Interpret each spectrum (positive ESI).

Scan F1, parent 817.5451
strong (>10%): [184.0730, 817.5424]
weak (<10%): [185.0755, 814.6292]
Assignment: Best ion formula, uncertain: C44H79N2NaO8P+. Another ion of the same compound would help confirm this. Estimated probability 0.62. It comes off at 9.6 min.

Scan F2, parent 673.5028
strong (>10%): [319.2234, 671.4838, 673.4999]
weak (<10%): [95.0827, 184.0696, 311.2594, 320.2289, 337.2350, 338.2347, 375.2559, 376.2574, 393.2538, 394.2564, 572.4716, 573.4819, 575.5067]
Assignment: Best ion formula, uncertain: C39H70NaO7+. A better scan would help confirm this. It comes off at 10.1 min.

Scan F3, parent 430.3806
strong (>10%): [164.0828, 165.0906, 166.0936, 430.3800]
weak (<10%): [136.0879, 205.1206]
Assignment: Tentative formulas, best first: C25H53NO2P+, score 0.12. It comes off at 10.2 min.

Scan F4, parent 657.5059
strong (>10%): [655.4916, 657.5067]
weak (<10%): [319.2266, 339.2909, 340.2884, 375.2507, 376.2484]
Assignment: Composition C39H70NaO6+; not identified further. It comes off at 10.7 min.

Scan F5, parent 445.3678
strong (>10%): [139.0750 [C8H11O2+], 149.0225 [C8H5O3+], 149.1339, 151.0764, 164.0820, 165.0914 [C10H13O2+], 177.0908 [C11H13O2+], 203.1054 [C13H15O2+], 205.1207, 217.1197, 307.2983 [C21H39O+ loss of C8H10O2], 417.3659, 428.3647 [C29H48O2+•], 429.3688]
weak (<10%): [107.0876, 165.0511, 166.0936, 189.1281 [C13H17O+]]
Assignment: C29H49O3+; most likely C29H48O3 as [M+H]+. No structure assigned. Class: Prenol lipids. Estimated probability 0.75. It comes off at 10.6 min.

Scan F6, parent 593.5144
strong (>10%): [263.2361 [C18H31O+], 313.2741 [C19H37O3+], 314.2771, 337.2734 [C21H37O3+], 338.2781, 575.5038 [C37H67O4+ loss of H2O], 576.5075]
weak (<10%): [95.0855 [C7H11+], 109.1005 [C8H13+], 123.1162 [C9H15+], 239.2367 [C16H31O+], 245.2258 [C18H29+]]
Assignment: Best ion formula, uncertain: C37H69O5+. It comes off at 10.6 min.

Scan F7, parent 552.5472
strong (>10%): [170.1541 [C10H20NO+], 184.1693 [C11H22NO+], 552.5460 [C34H70N3O2+ (precursor)]]
weak (<10%): [171.1579, 185.1718, 352.3593, 366.3711 [C24H48NO+ loss of C10H22N2O], 440.4567 [C27H58N3O+ loss of C7H12O], 534.5350 [C34H68N3O+ loss of H2O], 535.5322, 550.5248, 550.6246]
Assignment: C34H70N3O2+; most likely C34H69N3O2 as [M+H]+. No structure assigned. Class: Fatty Acyls. A better scan would help confirm this. Estimated probability 0.75. It comes off at 9.3 min.

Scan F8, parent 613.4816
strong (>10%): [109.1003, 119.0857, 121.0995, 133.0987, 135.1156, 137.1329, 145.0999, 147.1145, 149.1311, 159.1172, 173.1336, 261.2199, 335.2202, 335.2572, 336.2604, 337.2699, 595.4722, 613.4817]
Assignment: Composition C39H65O5+; not identified further. A better scan would help confirm this. It comes off at 9.6 min.

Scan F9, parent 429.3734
strong (>10%): [164.0824 [C10H12O2+•], 165.0904 [C10H13O2+], 177.0911 [C11H13O2+], 205.1223 [C13H17O2+]]
weak (<10%): [137.0960 [C9H13O+], 149.0941, 163.1108 [C11H15O+], 166.0961, 191.1062 [C12H15O2+], 219.1402, 429.3733 [C29H49O2+ (precursor)]]
Assignment: C29H49O2+; most likely C29H48O2 as [M+H]+. No structure assigned. Class: Prenol lipids. Estimated probability 0.74. It comes off at 10.2 min.
Candidates for C29H48O2 [M+H]+, with the chance of each: C=C(C)CCCC(C)CCCC(C)CCCC1(C)CCc2c(C)c(O)c(C)c(C)c2O1, p=0.30 | C=C(C)C(CCC(C)CCCC(C)C)CCC1(C)CCc2c(C)c(O)c(C)c(C)c2O1, p=0.03 | none of these, p=0.67

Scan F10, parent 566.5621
strong (>10%): [184.1694 [C11H22NO+], 566.5621 [C35H72N3O2+ (precursor)]]
weak (<10%): [185.1723, 255.2454, 366.3726 [C24H48NO+], 549.5439, 564.5469]
Assignment: C35H72N3O2+; most likely C35H71N3O2 as [M+H]+. No structure assigned. Class: Fatty Acyls. Estimated probability 0.87. It comes off at 9.7 min.
Candidates for C35H71N3O2 [M+H]+, with the chance of each: CCCCCCCCCCCCCCCCCCCC(=O)NCCCCNCCCNC(=O)CCCCCCC (in silico), p=0.14 | none of these, p=0.86

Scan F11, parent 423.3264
strong (>10%): [81.0702 [C6H9+], 164.0830 [C10H12O2+•], 165.0909 [C10H13O2+], 166.0949, 203.1069 [C13H15O2+], 205.1225 [C13H17O2+]]
weak (<10%): [95.0854 [C7H11+], 109.1017 [C8H13+], 121.1005 [C9H13+], 135.1168 [C10H15+], 137.0949, 137.1315 [C10H17+], 149.1316 [C11H17+], 177.0908 [C11H13O2+], 191.1067 [C12H15O2+]]
Assignment: Best ion formula, uncertain: C29H43O2+. Estimated probability 0.69. It comes off at 10.1 min.
Candidates, with the chance of each: Vatiquinone, CC(C)=CCCC(C)=CCCC(C)=CCCC(C)(O)CCC1=C(C)C(=O)C(C)=C(C)C1=O as [M+H-H2O]+, p=0.07 | CC(C=CC1C(C)CCCC1(C)C)=CC=CC1(C)CCc2c(C)c(O)c(C)c(C)c2O1 as [M+H]+, p=0.06 | CC(C)=CCCC(C)=CCCC(C)=CC=CC1(C)CCc2c(C)c(O)c(C)c(C)c2O1 as [M+H]+ (in silico), p=0.04 | none of these, p=0.83

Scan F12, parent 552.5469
strong (>10%): [170.1538 [C10H20NO+], 184.1695 [C11H22NO+], 552.5468 [C34H70N3O2+ (precursor)]]
weak (<10%): [171.1577, 366.3724 [C24H48NO+ loss of C10H22N2O], 440.4568 [C27H58N3O+ loss of C7H12O], 535.5264, 550.6243]
Assignment: C34H70N3O2+; most likely C34H69N3O2 as [M+H]+. No structure assigned. Class: Fatty Acyls. Estimated probability 0.80. It comes off at 9.3 min.
Candidates for C34H69N3O2 [M+H]+, with the chance of each: CCCCCCCCCCCCCCCCCCCC(=O)NCCCCNCCCNC(=O)CCCCCC (in silico), p=0.12 | none of these, p=0.88

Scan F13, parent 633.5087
strong (>10%): [95.0853 [C7H11+], 99.0812 [C6H11O+], 109.1019 [C8H13+], 123.1164 [C9H15+], 147.1162 [C11H15+], 165.1260, 261.2226, 263.2368 [C18H31O+], 264.2678, 279.2310 [C18H31O2+], 280.2364, 337.2733 [C21H37O3+], 338.2751, 353.2692 [C21H37O4+], 615.4937, 616.4987, 631.4935, 633.5089 [C39H69O6+ (precursor)]]
Assignment: C39H69O6+; most likely C39H68O6 as [M+H]+. No structure assigned. Class: Glycerolipids. Estimated probability 0.96. It comes off at 10.8 min.

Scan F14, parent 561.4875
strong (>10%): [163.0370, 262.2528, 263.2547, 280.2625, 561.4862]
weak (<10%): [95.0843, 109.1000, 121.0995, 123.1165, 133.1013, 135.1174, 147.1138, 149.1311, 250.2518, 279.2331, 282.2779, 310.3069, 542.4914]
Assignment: Composition C36H65O4+; not identified further. A better scan would help confirm this. Much of the strong signal is not assigned to this ion. It comes off at 10.6 min.

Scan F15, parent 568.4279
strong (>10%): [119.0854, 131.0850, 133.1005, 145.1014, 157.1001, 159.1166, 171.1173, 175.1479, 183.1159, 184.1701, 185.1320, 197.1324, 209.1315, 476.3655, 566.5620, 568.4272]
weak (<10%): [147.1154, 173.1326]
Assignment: Low-mass fragments fit 173.1326 C13H17+, 171.1173 C13H15+, 159.1166 C12H15+, 145.1014 C11H13+, 133.1005 C10H13+, 131.0850 C10H11+, 119.0854 C9H11+. It comes off at 9.7 min.

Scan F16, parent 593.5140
strong (>10%): [263.2358 [C18H31O+], 313.2733 [C19H37O3+], 314.2763, 337.2747 [C21H37O3+], 338.2763, 339.2877 [C21H39O3+], 575.5038 [C37H67O4+ loss of H2O], 576.5062]
weak (<10%): [95.0849 [C7H11+], 109.1013 [C8H13+], 121.1017 [C9H13+], 123.1177, 239.2375 [C16H31O+], 245.2259 [C18H29+], 257.2485 [C16H33O2+], 311.2589 [C19H35O3+]]
Assignment: Best ion formula, uncertain: C37H69O5+. It comes off at 10.5 min.

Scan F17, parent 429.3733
strong (>10%): [163.1114 [C11H15O+], 164.0830 [C10H12O2+•], 165.0906 [C10H13O2+], 166.0946, 205.1230 [C13H17O2+], 429.3700 [C29H49O2+ (precursor)]]
weak (<10%): [109.0991, 137.0942, 149.0950 [C10H13O+], 152.0842, 159.1148, 175.1112 [C12H15O+], 177.0919, 191.1024, 219.1369 [C14H19O2+], 411.3589]
Assignment: C29H49O2+; most likely C29H48O2 as [M+H]+. No structure assigned. A better scan would help confirm this. Estimated probability 0.76. It comes off at 9.9 min.
Candidates for C29H48O2 [M+H]+, with the chance of each: Cc1c(C)c2c(c(C)c1O)CCC(C)(C=CCC(C)CCCC(C)CCCC(C)C)O2, p=0.30 | Cc1c(C)c2c(c(C)c1O)CCC(C)(CCCC(C)CCCC(C)CCC1CC1C)O2, p=0.04 | C=C(C)C(CCC(C)CCCC(C)C)CCC1(C)CCc2c(C)c(O)c(C)c(C)c2O1, p=0.03 | none of these, p=0.63

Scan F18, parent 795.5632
strong (>10%): [184.0734 [C5H15NO4P+], 243.2106 [C18H27+], 261.2211 [C18H29O+], 262.2247, 335.2577 [C21H35O3+], 336.2617, 337.2738 [C21H37O3+], 338.2780, 353.2682 [C21H37O4+], 597.4883, 598.4899, 615.4980, 616.5012]
weak (<10%): [135.1171 [C10H15+], 149.1318 [C11H17+], 163.1476 [C12H19+], 263.2367 [C18H31O+], 339.2845]
Assignment: Best ion formula, uncertain: C44H80N2O8P+. Another ion of the same compound would help confirm this. Estimated probability 0.53. It comes off at 9.5 min.

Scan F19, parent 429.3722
strong (>10%): [164.0829 [C10H12O2+•], 165.0910 [C10H13O2+], 166.0923, 191.1053, 205.1219 [C13H17O2+], 429.3748 [C29H49O2+ (precursor)]]
weak (<10%): [137.0923, 149.0958 [C10H13O+], 151.0747 [C9H11O2+], 161.0961 [C11H13O+], 163.1107 [C11H15O+], 175.1111 [C12H15O+], 177.0904 [C11H13O2+], 219.1328, 233.1559]
Assignment: C29H49O2+; most likely C29H48O2 as [M+H]+. No structure assigned. Class: Prenol lipids. Estimated probability 0.73. It comes off at 9.9 min.
Candidates for C29H48O2 [M+H]+, with the chance of each: C=C(C)CCCC(C)CCCC(C)CCCC1(C)CCc2c(C)c(O)c(C)c(C)c2O1, p=0.30 | C=C(C)C(CCC(C)CCCC(C)C)CCC1(C)CCc2c(C)c(O)c(C)c(C)c2O1, p=0.03 | none of these, p=0.67

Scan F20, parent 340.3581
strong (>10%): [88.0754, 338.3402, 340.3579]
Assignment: C22H46NO+; most likely C22H45NO as [M+H]+. No structure assigned. It comes off at 10.0 min.

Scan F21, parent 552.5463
strong (>10%): [170.1543 [C10H20NO+], 184.1687 [C11H22NO+], 552.5464 [C34H70N3O2+ (precursor)]]
weak (<10%): [166.0958, 168.1397, 171.1604, 185.1714, 255.2434 [C15H31N2O+], 352.3580 [C23H46NO+], 366.3747, 426.4377, 440.4502, 534.5356 [C34H68N3O+ loss of H2O], 535.5228, 550.5272, 550.6320]
Assignment: C34H70N3O2+; most likely C34H69N3O2 as [M+H]+. No structure assigned. A better scan would help confirm this. Estimated probability 0.75. It comes off at 9.3 min.

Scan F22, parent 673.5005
strong (>10%): [319.2271 [C20H31O3+], 671.4844, 673.5010 [C39H70NaO7+ (precursor)]]
weak (<10%): [161.1374, 320.2356 [C20H32O3+•], 337.2335 [C18H34NaO4+], 338.2443 [C20H34O4+•], 375.2494 [C21H36NaO4+], 393.2585, 575.5133, 577.5225, 671.4108]
Assignment: Best ion formula, uncertain: C39H70NaO7+. A better scan would help confirm this. Estimated probability 0.77. It comes off at 10.0 min.

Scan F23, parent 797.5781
strong (>10%): [184.0730 [C5H15NO4P+], 261.2213 [C18H29O+], 335.2569 [C21H35O3+], 339.2891 [C21H39O3+]]
weak (<10%): [185.0755, 336.2600, 340.2945, 599.5056, 617.5073, 659.5989, 794.5585]
Assignment: Best ion formula, uncertain: C44H82N2O8P+. Another ion of the same compound would help confirm this. Estimated probability 0.62. It comes off at 10.0 min.

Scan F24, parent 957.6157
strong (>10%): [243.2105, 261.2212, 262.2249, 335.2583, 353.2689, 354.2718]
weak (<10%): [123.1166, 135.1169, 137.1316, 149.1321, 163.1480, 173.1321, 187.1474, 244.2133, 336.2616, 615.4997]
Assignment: Low-mass fragments fit 163.1480 C12H19+, 149.1321 C11H17+. It comes off at 9.6 min.

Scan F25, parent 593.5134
strong (>10%): [239.2376 [C16H31O+], 261.2200 [C18H29O+], 313.2735 [C19H37O3+], 314.2766, 335.2589 [C21H35O3+], 337.2736 [C21H37O3+], 338.2758, 575.5024 [C37H67O4+ loss of H2O]]
weak (<10%): [95.0855 [C7H11+], 109.1005 [C8H13+], 121.1024, 123.1178, 161.1303, 243.2117 [C18H27+], 245.2252 [C18H29+], 263.2348, 576.5031, 578.5902]
Assignment: Best ion formula, uncertain: C37H69O5+. It comes off at 10.7 min.

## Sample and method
Source given for the study: food metagenome
Instrument: maXis
Sample metadata: extract: ethanol-water; material: food; method: C18 reverse phase, positive ESI, maXis Impact HD
Title: GFOP - Food - Plate1-26;28
Tags: Food, Global FoodOmics, GFOP, Beverage
